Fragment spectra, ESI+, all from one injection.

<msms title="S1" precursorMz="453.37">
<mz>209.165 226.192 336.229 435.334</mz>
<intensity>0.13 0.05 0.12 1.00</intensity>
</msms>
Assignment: No formula scored well. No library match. RT 3765 s.

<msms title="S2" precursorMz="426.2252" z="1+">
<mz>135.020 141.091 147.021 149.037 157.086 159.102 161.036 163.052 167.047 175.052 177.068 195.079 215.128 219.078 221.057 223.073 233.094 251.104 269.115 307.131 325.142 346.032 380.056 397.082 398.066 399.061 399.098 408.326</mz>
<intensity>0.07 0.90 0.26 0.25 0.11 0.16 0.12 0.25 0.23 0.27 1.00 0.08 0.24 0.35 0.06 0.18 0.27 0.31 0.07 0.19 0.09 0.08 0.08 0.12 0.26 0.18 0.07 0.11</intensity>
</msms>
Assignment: No formula scored well. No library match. RT 3781 s.

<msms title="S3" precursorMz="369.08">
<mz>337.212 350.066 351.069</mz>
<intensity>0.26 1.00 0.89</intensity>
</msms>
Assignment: No formula scored well. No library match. RT 3814 s.

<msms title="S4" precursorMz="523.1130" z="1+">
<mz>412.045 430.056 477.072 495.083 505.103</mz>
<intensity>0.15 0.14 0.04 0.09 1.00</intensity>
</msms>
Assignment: No formula scored well. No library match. RT 3825 s.

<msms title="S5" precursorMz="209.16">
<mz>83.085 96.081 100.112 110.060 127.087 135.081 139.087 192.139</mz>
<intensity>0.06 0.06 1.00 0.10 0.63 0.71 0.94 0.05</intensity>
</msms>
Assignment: No formula scored well. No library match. RT 3853 s.

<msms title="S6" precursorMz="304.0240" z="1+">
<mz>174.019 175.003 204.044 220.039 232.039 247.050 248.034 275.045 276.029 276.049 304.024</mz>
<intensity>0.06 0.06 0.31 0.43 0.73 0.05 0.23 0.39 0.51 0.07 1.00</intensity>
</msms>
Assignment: Likely metal adduct ion. (p = 0.57). RT 3863 s.

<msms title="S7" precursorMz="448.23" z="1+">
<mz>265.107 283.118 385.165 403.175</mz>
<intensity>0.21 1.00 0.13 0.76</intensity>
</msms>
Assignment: No formula scored well. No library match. RT 3877 s.

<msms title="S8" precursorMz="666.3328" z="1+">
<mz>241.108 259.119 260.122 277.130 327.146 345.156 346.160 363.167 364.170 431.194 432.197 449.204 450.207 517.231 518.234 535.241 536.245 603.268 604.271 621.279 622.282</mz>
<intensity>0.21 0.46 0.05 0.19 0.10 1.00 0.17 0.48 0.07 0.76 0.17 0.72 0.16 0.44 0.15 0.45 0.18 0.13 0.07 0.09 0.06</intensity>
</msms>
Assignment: No formula scored well. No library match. RT 3881 s.

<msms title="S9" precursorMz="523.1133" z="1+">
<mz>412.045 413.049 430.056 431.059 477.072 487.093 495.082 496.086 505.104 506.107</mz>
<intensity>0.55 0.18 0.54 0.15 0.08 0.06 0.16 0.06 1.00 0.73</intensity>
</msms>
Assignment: No formula scored well. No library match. RT 3894 s.

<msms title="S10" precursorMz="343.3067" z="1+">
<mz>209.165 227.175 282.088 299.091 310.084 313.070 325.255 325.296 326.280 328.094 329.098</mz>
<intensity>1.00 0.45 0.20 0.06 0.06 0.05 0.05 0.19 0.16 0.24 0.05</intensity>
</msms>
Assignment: No formula scored well. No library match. RT 3895 s.

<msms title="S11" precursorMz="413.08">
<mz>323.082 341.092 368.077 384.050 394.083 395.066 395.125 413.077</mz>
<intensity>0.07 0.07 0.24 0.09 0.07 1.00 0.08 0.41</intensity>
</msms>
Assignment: No formula scored well. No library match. RT 3900 s.

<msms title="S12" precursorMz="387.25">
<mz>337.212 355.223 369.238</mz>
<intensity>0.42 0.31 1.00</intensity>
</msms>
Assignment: No formula scored well. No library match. RT 3904 s.

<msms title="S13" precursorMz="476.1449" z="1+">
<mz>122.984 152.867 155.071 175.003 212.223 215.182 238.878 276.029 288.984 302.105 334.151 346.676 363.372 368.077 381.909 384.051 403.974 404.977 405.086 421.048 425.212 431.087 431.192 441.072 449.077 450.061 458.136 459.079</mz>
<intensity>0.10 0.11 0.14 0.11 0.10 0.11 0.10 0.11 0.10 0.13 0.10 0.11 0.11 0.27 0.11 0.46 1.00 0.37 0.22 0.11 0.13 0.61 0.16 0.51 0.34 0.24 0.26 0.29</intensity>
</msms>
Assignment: No formula scored well. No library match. RT 3923 s.

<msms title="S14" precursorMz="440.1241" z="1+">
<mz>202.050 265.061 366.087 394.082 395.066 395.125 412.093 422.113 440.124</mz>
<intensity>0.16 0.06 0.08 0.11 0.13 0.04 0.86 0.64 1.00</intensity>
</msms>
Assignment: No formula scored well. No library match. RT 3932 s.

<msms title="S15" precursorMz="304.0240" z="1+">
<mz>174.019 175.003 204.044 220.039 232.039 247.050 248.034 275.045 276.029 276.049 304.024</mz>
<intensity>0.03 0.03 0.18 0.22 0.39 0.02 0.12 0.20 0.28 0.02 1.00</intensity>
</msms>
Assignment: Likely metal adduct ion. (p = 0.57). RT 3933 s.

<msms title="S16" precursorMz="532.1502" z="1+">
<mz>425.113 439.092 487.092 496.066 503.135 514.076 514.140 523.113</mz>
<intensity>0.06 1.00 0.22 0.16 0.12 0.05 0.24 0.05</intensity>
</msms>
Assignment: No formula scored well. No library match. RT 3934 s.

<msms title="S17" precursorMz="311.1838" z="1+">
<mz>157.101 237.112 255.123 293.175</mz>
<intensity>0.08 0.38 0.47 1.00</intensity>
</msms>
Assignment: No formula scored well. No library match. RT 3957 s.

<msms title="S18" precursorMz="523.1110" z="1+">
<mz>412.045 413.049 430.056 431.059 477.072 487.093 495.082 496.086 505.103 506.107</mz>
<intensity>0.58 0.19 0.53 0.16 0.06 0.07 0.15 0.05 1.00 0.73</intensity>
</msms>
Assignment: No formula scored well. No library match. RT 3958 s.

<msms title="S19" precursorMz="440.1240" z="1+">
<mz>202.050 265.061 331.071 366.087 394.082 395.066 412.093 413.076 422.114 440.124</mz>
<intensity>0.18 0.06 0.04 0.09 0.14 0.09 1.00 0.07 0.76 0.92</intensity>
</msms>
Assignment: No formula scored well. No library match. RT 3963 s.

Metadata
Source given for the study: environmental samples
Acquired on: LTQ Orbitrap Velos Pro
Run details: treatment: DBNPA biocide; health: hydraulic fracturing unimpacted; time: day 0; microcosm type: biotic; setting: East Elk stream; material: stream water
Data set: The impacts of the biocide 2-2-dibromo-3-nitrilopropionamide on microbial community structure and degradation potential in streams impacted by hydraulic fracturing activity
